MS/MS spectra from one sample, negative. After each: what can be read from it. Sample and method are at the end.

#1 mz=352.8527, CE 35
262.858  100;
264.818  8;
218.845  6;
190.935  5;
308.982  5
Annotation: Likely inorganic or metal-containing ion. Retention time: 5.2 min.

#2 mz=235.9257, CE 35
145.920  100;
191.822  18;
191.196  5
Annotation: Likely inorganic or metal-containing ion. Retention time: 5.2 min.

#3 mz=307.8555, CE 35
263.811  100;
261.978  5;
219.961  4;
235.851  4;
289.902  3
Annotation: Likely inorganic or metal-containing ion. Retention time: 5.2 min.

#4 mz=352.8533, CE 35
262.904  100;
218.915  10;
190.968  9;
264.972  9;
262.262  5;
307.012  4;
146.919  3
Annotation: Likely inorganic or metal-containing ion. Retention time: 5.2 min.

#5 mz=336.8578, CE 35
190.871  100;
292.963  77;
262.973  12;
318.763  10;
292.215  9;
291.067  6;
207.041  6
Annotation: Likely inorganic or metal-containing ion. Retention time: 5.2 min.

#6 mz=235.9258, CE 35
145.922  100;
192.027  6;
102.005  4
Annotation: Likely inorganic or metal-containing ion. Retention time: 5.3 min.

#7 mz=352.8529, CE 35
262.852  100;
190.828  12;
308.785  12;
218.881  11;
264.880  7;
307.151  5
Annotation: Likely inorganic or metal-containing ion. Retention time: 5.3 min.

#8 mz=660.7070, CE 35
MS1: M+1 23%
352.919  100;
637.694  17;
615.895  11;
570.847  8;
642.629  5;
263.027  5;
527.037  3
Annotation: Likely inorganic or metal-containing ion. Retention time: 5.3 min.

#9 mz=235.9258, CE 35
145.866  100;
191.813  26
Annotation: Likely inorganic or metal-containing ion. A better scan would help confirm this. Retention time: 5.3 min.

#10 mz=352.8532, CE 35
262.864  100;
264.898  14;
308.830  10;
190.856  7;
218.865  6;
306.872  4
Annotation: Likely inorganic or metal-containing ion. A better scan would help confirm this. Retention time: 5.3 min.

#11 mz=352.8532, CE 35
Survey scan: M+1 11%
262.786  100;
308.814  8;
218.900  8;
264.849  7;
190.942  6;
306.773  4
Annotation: Likely inorganic or metal-containing ion. Retention time: 5.4 min.

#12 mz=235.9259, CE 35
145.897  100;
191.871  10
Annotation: Likely inorganic or metal-containing ion. Retention time: 5.4 min.

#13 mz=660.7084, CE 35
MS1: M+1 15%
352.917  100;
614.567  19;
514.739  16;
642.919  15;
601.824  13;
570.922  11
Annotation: Likely inorganic or metal-containing ion. Retention time: 5.4 min.

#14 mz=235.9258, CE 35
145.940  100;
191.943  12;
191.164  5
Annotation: Likely inorganic or metal-containing ion. Retention time: 5.5 min.

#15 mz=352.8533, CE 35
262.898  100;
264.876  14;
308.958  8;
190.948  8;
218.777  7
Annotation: Likely inorganic or metal-containing ion. Retention time: 5.5 min.

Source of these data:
Listed for the study as a whole: Petroselinum crispum, blank sample
Acquired on: LTQ-FT (Thermo Fisher Scientific)
Sample: treatment: cultivation shelf grown; organism: Petroselinum crispum; cultivar: Paramount; tissue: root
Data set: LC-MS analysis of parsley
Repository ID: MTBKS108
